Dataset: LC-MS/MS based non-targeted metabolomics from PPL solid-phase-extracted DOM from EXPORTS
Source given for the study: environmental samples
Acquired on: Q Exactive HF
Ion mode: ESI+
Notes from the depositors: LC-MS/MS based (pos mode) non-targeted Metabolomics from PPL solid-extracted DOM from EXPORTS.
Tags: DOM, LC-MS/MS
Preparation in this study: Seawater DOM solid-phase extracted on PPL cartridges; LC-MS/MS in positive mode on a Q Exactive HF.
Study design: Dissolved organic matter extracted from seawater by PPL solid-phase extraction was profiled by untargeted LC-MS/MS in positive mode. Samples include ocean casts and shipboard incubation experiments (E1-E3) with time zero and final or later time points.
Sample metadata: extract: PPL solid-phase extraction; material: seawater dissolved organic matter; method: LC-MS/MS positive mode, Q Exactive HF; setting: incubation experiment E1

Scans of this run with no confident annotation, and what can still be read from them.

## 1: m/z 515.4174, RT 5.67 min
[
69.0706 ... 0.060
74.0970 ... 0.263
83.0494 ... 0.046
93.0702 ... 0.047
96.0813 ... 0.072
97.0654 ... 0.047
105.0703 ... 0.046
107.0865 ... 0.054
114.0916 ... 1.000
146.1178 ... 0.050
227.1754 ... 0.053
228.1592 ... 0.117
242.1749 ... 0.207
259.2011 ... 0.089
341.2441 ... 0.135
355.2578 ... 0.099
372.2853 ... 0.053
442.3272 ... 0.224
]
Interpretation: Fragments with one fitting formula: 114.0916 C6H12NO+, 96.0813 C6H10N+, 74.0970 C4H12N+.

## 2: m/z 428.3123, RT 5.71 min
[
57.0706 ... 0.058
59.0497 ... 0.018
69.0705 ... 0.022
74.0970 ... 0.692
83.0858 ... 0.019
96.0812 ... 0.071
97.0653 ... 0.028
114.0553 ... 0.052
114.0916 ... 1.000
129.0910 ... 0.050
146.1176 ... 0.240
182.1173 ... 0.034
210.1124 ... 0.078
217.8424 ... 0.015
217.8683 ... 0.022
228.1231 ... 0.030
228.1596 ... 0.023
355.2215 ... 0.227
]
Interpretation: Best ion formula, uncertain: C22H42N3O5+.
Peak assignments: m/z 57.0706 C4H9+; m/z 74.0970 C4H12N+; m/z 96.0812 C6H10N+; m/z 114.0553 C5H8NO2+; m/z 114.0916 C6H12NO+; m/z 129.0910 C7H13O2+; m/z 146.1176 C7H16NO2+; m/z 210.1124 C11H16NO3+

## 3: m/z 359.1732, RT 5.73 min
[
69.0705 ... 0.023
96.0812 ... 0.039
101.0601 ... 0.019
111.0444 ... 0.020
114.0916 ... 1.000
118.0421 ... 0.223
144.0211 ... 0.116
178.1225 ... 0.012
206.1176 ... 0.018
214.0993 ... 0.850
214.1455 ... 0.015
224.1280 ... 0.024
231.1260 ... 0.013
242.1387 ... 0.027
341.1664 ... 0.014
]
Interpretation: Formula candidates: C21H24N2NaO2+, score 0.11. Fragments with one fitting formula: 114.0916 C6H12NO+.

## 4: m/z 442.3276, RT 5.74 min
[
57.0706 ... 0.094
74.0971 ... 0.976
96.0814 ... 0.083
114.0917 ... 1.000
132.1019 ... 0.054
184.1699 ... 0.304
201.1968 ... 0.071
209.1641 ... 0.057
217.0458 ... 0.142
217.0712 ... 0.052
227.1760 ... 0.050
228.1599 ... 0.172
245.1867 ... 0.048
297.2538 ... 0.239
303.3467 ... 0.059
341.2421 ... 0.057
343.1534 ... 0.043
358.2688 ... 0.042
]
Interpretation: Best ion formula, uncertain: C23H44N3O5+.
Peak assignments: m/z 57.0706 C4H9+; m/z 74.0971 C4H12N+; m/z 96.0814 C6H10N+; m/z 114.0917 C6H12NO+; m/z 132.1019 C6H14NO2+; m/z 184.1699 C11H22NO+; m/z 201.1968 C11H25N2O+; m/z 227.1760 C12H23N2O2+; m/z 228.1599 C12H22NO3+; m/z 245.1867 C12H25N2O3+; m/z 297.2538 C17H33N2O2+

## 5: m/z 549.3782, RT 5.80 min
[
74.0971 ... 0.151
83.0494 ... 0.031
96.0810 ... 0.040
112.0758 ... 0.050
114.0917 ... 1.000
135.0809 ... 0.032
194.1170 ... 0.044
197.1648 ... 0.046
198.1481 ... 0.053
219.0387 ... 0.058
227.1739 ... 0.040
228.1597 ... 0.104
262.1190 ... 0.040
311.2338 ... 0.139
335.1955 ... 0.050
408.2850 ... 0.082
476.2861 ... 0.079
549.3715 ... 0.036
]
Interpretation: Fragments with one fitting formula: 114.0917 C6H12NO+, 74.0971 C4H12N+.

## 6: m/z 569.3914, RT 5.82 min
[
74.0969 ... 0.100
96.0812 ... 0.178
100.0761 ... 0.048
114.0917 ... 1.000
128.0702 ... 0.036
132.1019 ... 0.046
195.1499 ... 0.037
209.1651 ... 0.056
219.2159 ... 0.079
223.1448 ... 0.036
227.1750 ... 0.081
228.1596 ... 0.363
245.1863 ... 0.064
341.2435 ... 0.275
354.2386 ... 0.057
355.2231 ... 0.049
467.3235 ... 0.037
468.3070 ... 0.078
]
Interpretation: Fragments with one fitting formula: 114.0917 C6H12NO+, 96.0812 C6H10N+, 74.0969 C4H12N+.

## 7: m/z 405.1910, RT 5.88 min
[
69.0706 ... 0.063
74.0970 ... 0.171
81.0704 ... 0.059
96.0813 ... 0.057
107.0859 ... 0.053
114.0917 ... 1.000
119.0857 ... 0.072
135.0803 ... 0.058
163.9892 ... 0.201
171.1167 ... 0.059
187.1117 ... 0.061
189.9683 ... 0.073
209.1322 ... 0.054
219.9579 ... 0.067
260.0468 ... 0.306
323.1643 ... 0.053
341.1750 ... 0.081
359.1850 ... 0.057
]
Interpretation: Best ion formula, uncertain: C22H29O7+. A better scan would help confirm this. Some main peaks are unassigned, so the spectrum may be mixed.

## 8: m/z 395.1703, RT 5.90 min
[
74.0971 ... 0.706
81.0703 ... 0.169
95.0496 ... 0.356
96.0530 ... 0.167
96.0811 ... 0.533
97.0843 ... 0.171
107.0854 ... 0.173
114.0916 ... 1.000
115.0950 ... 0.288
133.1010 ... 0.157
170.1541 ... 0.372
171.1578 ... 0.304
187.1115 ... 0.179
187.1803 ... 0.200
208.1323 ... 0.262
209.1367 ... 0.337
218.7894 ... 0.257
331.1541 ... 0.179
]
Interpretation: Ion formula C20H27O8+; adduct and structure open. A better scan would help confirm this.

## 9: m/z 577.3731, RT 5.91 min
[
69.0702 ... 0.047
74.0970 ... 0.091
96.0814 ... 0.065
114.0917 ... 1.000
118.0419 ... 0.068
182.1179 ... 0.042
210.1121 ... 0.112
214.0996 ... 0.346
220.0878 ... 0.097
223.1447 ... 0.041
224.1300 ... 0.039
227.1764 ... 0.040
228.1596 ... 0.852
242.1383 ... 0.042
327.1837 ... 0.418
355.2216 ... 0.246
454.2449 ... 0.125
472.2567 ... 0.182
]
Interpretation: Fragments with one fitting formula: 114.0917 C6H12NO+, 96.0814 C6H10N+, 74.0970 C4H12N+.

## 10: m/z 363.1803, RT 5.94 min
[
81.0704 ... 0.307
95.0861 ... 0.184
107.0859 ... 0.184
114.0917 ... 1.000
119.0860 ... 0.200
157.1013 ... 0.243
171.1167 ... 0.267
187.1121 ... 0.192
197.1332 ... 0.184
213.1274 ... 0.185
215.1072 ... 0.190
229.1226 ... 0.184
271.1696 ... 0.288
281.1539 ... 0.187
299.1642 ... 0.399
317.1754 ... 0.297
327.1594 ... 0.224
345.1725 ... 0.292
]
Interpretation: C20H27O6+; most likely C20H26O6 as [M+H]+. No structure assigned.
Peak assignments: m/z 81.0704 C6H9+; m/z 95.0861 C7H11+; m/z 107.0859 C8H11+; m/z 119.0860 C9H11+; m/z 157.1013 C12H13+; m/z 171.1167 C13H15+; m/z 187.1121 C13H15O+; m/z 197.1332 C15H17+; m/z 213.1274 C15H17O+; m/z 215.1072 C14H15O2+; m/z 229.1226 C15H17O2+; m/z 271.1696 C18H23O2+; m/z 281.1539 C19H21O2+; m/z 317.1754 C19H25O4+; m/z 327.1594 C20H23O4+

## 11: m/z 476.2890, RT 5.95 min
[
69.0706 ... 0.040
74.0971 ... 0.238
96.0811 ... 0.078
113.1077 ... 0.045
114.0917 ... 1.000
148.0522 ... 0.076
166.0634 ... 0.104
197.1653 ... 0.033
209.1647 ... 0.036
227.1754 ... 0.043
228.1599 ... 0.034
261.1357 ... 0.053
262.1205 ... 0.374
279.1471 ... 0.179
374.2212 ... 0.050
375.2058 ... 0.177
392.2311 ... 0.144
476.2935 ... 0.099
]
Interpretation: Fragments with one fitting formula: 114.0917 C6H12NO+, 96.0811 C6H10N+, 74.0971 C4H12N+.

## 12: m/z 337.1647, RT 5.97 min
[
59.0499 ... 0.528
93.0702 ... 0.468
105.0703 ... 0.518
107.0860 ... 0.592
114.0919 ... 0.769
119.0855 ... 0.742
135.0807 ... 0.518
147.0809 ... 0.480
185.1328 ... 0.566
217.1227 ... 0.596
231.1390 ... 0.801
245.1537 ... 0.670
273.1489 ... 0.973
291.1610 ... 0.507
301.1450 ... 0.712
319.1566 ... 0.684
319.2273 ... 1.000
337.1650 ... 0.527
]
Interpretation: Ion formula C18H25O6+; adduct and structure open.
Peak assignments: m/z 59.0499 C3H7O+; m/z 93.0702 C7H9+; m/z 105.0703 C8H9+; m/z 107.0860 C8H11+; m/z 119.0855 C9H11+; m/z 135.0807 C9H11O+; m/z 147.0809 C10H11O+; m/z 185.1328 C14H17+; m/z 217.1227 C14H17O2+; m/z 231.1390 C15H19O2+; m/z 245.1537 C16H21O2+; m/z 273.1489 C17H21O3+; m/z 291.1610 C17H23O4+; m/z 301.1450 C18H21O4+; m/z 337.1650 C18H25O6+ precursor

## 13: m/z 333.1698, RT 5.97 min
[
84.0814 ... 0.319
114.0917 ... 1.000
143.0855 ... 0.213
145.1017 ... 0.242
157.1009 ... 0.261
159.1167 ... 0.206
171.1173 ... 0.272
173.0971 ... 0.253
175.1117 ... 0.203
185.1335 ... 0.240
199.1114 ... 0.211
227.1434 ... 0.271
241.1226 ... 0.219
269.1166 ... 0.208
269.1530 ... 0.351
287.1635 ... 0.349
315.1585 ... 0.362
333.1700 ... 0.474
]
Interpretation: Mass differences fit C6H10O5 to 171.1173. Fragments with one fitting formula: 171.1173 C13H15+, 145.1017 C11H13+, 114.0917 C6H12NO+, 84.0814 C5H10N+. Possible markers: 84.0814 (lysine or pipecolate immonium).

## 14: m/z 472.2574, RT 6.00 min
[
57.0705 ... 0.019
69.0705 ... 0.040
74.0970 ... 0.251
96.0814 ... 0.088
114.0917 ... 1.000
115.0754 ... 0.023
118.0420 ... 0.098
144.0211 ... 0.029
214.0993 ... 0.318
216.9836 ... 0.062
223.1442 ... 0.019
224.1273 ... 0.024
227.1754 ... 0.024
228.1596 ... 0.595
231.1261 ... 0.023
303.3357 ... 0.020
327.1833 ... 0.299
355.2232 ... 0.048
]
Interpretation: Fragments with one fitting formula: 114.0917 C6H12NO+, 96.0814 C6H10N+, 74.0970 C4H12N+.

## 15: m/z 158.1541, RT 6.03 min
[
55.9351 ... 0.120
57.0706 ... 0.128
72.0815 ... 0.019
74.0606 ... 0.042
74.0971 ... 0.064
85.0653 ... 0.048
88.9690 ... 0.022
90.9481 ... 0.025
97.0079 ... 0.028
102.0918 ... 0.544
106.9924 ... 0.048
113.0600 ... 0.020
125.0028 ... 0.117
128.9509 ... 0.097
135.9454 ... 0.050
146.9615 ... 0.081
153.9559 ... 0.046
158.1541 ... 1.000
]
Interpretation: C9H20NO+; most likely C9H19NO as [M+H]+. No structure assigned.
Peak assignments: m/z 57.0706 C4H9+; m/z 74.0606 C3H8NO+; m/z 74.0971 C4H12N+; m/z 85.0653 C5H9O+; m/z 102.0918 C5H12NO+; m/z 158.1541 C9H20NO+ precursor
Structure candidates for C9H19NO [M+H]+, most likely first: 3-methyl-N-(2-methylpropyl)butanamide, CC(C)CNC(=O)CC(C)C: 6%; N-(2-methylpropyl)pentanamide, CCCCC(=O)NCC(C)C: 6%; N,N-dibutylformamide, CCCCN(C=O)CCCC: 5%; none of these: 83%
